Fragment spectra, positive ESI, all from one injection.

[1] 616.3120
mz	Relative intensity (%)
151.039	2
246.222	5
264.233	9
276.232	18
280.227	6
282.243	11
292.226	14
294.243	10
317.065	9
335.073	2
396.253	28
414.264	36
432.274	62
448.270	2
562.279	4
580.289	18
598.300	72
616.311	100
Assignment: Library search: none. Candidate ion formulas, none certain: C33H46NO10+ (95% of fragment height); C28H51NNaO10S+ (95% of fragment height). If C33H46NO10+: fragments: 598.300 C33H44NO9+, 580.289 C33H42NO8+, 562.279 C33H40NO7+, 432.274 C25H38NO5+, 414.264 C25H36NO4+, 396.253 C25H34NO3+, 317.065 C16H13O7+, 294.243 C18H32NO2+, 292.226 C18H30NO2+, 282.243 C17H32NO2+, 280.227 C17H30NO2+, 276.232 C18H30NO+, 264.233 C17H30NO+, 246.222 C17H28N+. Neutral losses: H2O to 598.300. RT = 5.2 min

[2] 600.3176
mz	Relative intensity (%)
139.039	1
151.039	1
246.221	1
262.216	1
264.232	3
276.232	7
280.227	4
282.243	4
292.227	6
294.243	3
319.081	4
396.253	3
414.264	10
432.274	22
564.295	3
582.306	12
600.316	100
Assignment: Tentative composition C33H46NO9+. (p = 0.64). RT = 5.1 min.
Assigned peaks: 151.039 = C8H7O3+; 262.216 = C17H28NO+; 264.232 = C17H30NO+; 276.232 = C18H30NO+; 280.227 = C17H30NO2+; 282.243 = C17H32NO2+; 292.227 = C18H30NO2+; 294.243 = C18H32NO2+; 319.081 = C16H15O7+; 396.253 = C25H34NO3+; 414.264 = C25H36NO4+; 432.274 = C25H38NO5+; 564.295 = C33H42NO7+; 582.306 = C33H44NO8+; 600.316 = C33H46NO9+ (precursor)

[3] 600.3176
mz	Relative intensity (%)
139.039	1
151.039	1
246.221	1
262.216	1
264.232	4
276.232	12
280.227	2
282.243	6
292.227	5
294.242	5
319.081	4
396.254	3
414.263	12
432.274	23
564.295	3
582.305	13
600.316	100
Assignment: Tentative composition C33H46NO9+. (p = 0.64). RT = 5.1 min.
Assigned peaks: 139.039 = C7H7O3+; 151.039 = C8H7O3+; 264.232 = C17H30NO+; 276.232 = C18H30NO+; 280.227 = C17H30NO2+; 282.243 = C17H32NO2+; 292.227 = C18H30NO2+; 294.242 = C18H32NO2+; 319.081 = C16H15O7+; 396.254 = C25H34NO3+; 414.263 = C25H36NO4+; 432.274 = C25H38NO5+; 564.295 = C33H42NO7+; 582.305 = C33H44NO8+; 600.316 = C33H46NO9+ (precursor)

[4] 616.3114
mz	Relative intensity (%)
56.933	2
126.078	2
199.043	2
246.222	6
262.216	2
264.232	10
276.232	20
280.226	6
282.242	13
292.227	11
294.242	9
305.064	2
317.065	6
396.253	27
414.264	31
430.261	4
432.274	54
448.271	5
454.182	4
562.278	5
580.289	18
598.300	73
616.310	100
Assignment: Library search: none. Candidate ion formulas, none certain: C33H46NO10+ (96% of fragment height); C28H51NNaO10S+ (98% of fragment height). If C33H46NO10+: peaks explained: 598.300 C33H44NO9+, 580.289 C33H42NO8+, 448.271 C25H38NO6+, 432.274 C25H38NO5+, 430.261 C25H36NO5+, 414.264 C25H36NO4+, 396.253 C25H34NO3+, 317.065 C16H13O7+, 294.242 C18H32NO2+, 292.227 C18H30NO2+, 282.242 C17H32NO2+, 280.226 C17H30NO2+, 276.232 C18H30NO+, 264.232 C17H30NO+, 246.222 C17H28N+. Neutral losses: H2O to 598.300, 2 H2O to 580.289. RT = 5.2 min

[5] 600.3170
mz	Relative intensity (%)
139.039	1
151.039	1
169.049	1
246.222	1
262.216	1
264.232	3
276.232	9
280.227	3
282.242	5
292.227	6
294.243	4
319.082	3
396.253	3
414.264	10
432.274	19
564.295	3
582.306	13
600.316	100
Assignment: Tentative composition C33H46NO9+. (p = 0.64). RT = 5.2 min.
Assigned peaks: 139.039 = C7H7O3+; 151.039 = C8H7O3+; 264.232 = C17H30NO+; 276.232 = C18H30NO+; 280.227 = C17H30NO2+; 282.242 = C17H32NO2+; 292.227 = C18H30NO2+; 294.243 = C18H32NO2+; 319.082 = C16H15O7+; 396.253 = C25H34NO3+; 414.264 = C25H36NO4+; 432.274 = C25H38NO5+; 564.295 = C33H42NO7+; 582.306 = C33H44NO8+; 600.316 = C33H46NO9+ (precursor)

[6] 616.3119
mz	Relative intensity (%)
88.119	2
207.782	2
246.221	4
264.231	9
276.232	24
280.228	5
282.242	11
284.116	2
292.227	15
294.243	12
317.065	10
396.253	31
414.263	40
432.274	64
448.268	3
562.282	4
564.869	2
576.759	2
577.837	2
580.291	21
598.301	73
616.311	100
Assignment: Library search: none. Candidate ion formulas, none certain: C33H46NO10+ (90% of fragment height); C28H51NNaO10S+ (92% of fragment height). If C33H46NO10+: peaks explained: 598.301 C33H44NO9+, 580.291 C33H42NO8+, 562.282 C33H40NO7+, 432.274 C25H38NO5+, 414.263 C25H36NO4+, 396.253 C25H34NO3+, 317.065 C16H13O7+, 294.243 C18H32NO2+, 292.227 C18H30NO2+, 282.242 C17H32NO2+, 280.228 C17H30NO2+, 276.232 C18H30NO+, 264.231 C17H30NO+, 246.221 C17H28N+. Neutral losses: H2O to 598.301, 2 H2O to 580.291. RT = 5.2 min

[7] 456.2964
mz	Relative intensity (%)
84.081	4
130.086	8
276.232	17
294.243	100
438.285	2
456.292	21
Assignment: Tentative composition C24H42NO7+. (p = 0.82). RT = 5.2 min.
Assigned peaks: 130.086 = C6H12NO2+; 276.232 = C18H30NO+; 294.243 = C18H32NO2+; 456.292 = C24H42NO7+ (precursor)

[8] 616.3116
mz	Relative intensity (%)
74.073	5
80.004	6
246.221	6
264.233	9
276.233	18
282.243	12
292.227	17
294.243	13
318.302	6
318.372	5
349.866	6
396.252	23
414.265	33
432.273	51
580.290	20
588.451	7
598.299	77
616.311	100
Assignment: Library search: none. Candidate ion formulas, none certain: C33H46NO10+ (85% of fragment height). If C33H46NO10+: fragment formulas: 598.299 C33H44NO9+, 580.290 C33H42NO8+, 432.273 C25H38NO5+, 414.265 C25H36NO4+, 396.252 C25H34NO3+, 294.243 C18H32NO2+, 292.227 C18H30NO2+, 282.243 C17H32NO2+, 276.233 C18H30NO+, 264.233 C17H30NO+, 246.221 C17H28N+. Neutral losses: 2 H2O to 580.290. RT = 5.2 min

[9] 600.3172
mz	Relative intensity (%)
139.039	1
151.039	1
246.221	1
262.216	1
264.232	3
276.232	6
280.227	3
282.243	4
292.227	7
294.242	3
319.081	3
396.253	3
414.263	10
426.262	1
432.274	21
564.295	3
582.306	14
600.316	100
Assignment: Tentative composition C33H46NO9+. (p = 0.64). RT = 5.3 min.
Assigned peaks: 262.216 = C17H28NO+; 264.232 = C17H30NO+; 276.232 = C18H30NO+; 280.227 = C17H30NO2+; 282.243 = C17H32NO2+; 292.227 = C18H30NO2+; 294.242 = C18H32NO2+; 319.081 = C16H15O7+; 396.253 = C25H34NO3+; 414.263 = C25H36NO4+; 432.274 = C25H38NO5+; 564.295 = C33H42NO7+; 582.306 = C33H44NO8+; 600.316 = C33H46NO9+ (precursor)

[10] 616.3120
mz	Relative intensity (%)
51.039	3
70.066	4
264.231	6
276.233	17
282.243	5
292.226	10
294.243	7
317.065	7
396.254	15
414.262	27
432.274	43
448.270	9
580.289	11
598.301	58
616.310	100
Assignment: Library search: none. Candidate ion formulas, none certain: C33H46NO10+ (97% of fragment height). If C33H46NO10+: assigned ions: 598.301 C33H44NO9+, 580.289 C33H42NO8+, 448.270 C25H38NO6+, 432.274 C25H38NO5+, 396.254 C25H34NO3+, 317.065 C16H13O7+, 294.243 C18H32NO2+, 292.226 C18H30NO2+, 282.243 C17H32NO2+, 276.233 C18H30NO+, 264.231 C17H30NO+, 70.066 C4H8N+. Neutral losses: H2O to 598.301. RT = 5.3 min

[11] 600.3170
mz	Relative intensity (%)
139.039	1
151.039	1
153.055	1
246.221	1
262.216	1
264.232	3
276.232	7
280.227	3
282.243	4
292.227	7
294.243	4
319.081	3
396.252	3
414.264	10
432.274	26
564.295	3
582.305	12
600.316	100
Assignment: Tentative composition C33H46NO9+. (p = 0.64). RT = 5.3 min.
Assigned peaks: 262.216 = C17H28NO+; 264.232 = C17H30NO+; 276.232 = C18H30NO+; 280.227 = C17H30NO2+; 282.243 = C17H32NO2+; 292.227 = C18H30NO2+; 294.243 = C18H32NO2+; 319.081 = C16H15O7+; 396.252 = C25H34NO3+; 414.264 = C25H36NO4+; 432.274 = C25H38NO5+; 564.295 = C33H42NO7+; 582.305 = C33H44NO8+; 600.316 = C33H46NO9+ (precursor)

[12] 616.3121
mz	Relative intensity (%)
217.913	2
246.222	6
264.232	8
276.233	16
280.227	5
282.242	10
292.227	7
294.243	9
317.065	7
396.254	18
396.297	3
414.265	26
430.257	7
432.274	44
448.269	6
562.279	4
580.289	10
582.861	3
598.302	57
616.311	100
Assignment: Tentative composition C26H48NO15+. The selected precursor is its M+2 isotope peak. (p = 0.52). RT = 5.3 min

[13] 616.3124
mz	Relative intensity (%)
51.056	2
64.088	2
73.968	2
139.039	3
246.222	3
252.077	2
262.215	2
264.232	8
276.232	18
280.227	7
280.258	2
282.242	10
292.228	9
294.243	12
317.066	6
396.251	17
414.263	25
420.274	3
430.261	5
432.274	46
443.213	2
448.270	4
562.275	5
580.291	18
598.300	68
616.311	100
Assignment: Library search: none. Candidate ion formulas, none certain: C33H46NO10+ (98% of fragment height). If C33H46NO10+: assigned ions: 598.300 C33H44NO9+, 580.291 C33H42NO8+, 448.270 C25H38NO6+, 432.274 C25H38NO5+, 430.261 C25H36NO5+, 414.263 C25H36NO4+, 317.066 C16H13O7+, 294.243 C18H32NO2+, 292.228 C18H30NO2+, 282.242 C17H32NO2+, 280.227 C17H30NO2+, 276.232 C18H30NO+, 264.232 C17H30NO+, 246.222 C17H28N+, 139.039 C7H7O3+. Neutral losses: H2O to 598.300, 2 H2O to 580.291. RT = 5.2 min

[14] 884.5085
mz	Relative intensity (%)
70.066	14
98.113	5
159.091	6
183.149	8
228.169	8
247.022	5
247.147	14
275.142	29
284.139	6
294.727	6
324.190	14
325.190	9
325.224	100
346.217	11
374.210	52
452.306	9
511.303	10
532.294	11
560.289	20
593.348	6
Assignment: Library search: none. No formula scored well. Fragments with one fitting formula: 159.091 C10H11N2+, 70.066 C4H8N+. RT = 5.2 min

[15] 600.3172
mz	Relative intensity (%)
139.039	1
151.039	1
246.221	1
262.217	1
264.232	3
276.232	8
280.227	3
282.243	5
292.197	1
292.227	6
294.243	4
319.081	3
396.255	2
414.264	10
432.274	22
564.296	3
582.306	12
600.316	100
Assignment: Tentative composition C33H46NO9+. (p = 0.64). RT = 5.2 min.
Assigned peaks: 264.232 = C17H30NO+; 276.232 = C18H30NO+; 280.227 = C17H30NO2+; 282.243 = C17H32NO2+; 292.227 = C18H30NO2+; 294.243 = C18H32NO2+; 319.081 = C16H15O7+; 396.255 = C25H34NO3+; 414.264 = C25H36NO4+; 432.274 = C25H38NO5+; 564.296 = C33H42NO7+; 582.306 = C33H44NO8+; 600.316 = C33H46NO9+ (precursor)

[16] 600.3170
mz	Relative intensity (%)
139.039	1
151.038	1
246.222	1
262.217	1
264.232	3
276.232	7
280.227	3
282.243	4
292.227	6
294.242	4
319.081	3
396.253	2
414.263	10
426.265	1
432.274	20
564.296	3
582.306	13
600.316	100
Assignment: Tentative composition C33H46NO9+. (p = 0.64). RT = 5.3 min.
Assigned peaks: 151.038 = C8H7O3+; 262.217 = C17H28NO+; 264.232 = C17H30NO+; 276.232 = C18H30NO+; 280.227 = C17H30NO2+; 282.243 = C17H32NO2+; 292.227 = C18H30NO2+; 294.242 = C18H32NO2+; 319.081 = C16H15O7+; 396.253 = C25H34NO3+; 414.263 = C25H36NO4+; 432.274 = C25H38NO5+; 564.296 = C33H42NO7+; 582.306 = C33H44NO8+; 600.316 = C33H46NO9+ (precursor)

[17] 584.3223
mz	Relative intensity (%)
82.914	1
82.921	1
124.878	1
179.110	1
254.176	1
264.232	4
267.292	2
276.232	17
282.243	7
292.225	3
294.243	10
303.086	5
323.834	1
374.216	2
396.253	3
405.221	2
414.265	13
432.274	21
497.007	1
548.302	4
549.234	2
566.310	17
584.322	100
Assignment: Tentative composition C33H46NO8+. (p = 0.83). RT = 5.3 min.
Assigned peaks: 254.176 = C14H24NO3+; 264.232 = C17H30NO+; 276.232 = C18H30NO+; 282.243 = C17H32NO2+; 294.243 = C18H32NO2+; 303.086 = C16H15O6+; 396.253 = C25H34NO3+; 405.221 = C30H29O+; 414.265 = C25H36NO4+; 432.274 = C25H38NO5+; 548.302 = C33H42NO6+; 566.310 = C33H44NO7+; 584.322 = C33H46NO8+ (precursor)

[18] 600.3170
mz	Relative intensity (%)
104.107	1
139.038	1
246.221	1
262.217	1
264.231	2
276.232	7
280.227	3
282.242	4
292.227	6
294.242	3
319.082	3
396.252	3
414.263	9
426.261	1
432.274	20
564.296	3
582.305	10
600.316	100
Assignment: Tentative composition C33H46NO9+. (p = 0.64). RT = 5.2 min.
Assigned peaks: 139.038 = C7H7O3+; 246.221 = C17H28N+; 264.231 = C17H30NO+; 276.232 = C18H30NO+; 280.227 = C17H30NO2+; 282.242 = C17H32NO2+; 292.227 = C18H30NO2+; 294.242 = C18H32NO2+; 319.082 = C16H15O7+; 414.263 = C25H36NO4+; 432.274 = C25H38NO5+; 564.296 = C33H42NO7+; 582.305 = C33H44NO8+; 600.316 = C33H46NO9+ (precursor)

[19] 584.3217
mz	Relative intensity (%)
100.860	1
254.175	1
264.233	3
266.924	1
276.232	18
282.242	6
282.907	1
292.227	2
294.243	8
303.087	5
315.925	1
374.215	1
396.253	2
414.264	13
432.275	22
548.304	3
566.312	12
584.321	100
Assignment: Tentative composition C33H46NO8+. (p = 0.83). RT = 5.3 min.
Assigned peaks: 254.175 = C14H24NO3+; 264.233 = C17H30NO+; 276.232 = C18H30NO+; 282.242 = C17H32NO2+; 292.227 = C18H30NO2+; 294.243 = C18H32NO2+; 303.087 = C16H15O6+; 396.253 = C25H34NO3+; 414.264 = C25H36NO4+; 432.275 = C25H38NO5+; 548.304 = C33H42NO6+; 566.312 = C33H44NO7+; 584.321 = C33H46NO8+ (precursor)

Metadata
Organism or sample type: Neptunia lutea
MS platform: Orbitrap Fusion
Sample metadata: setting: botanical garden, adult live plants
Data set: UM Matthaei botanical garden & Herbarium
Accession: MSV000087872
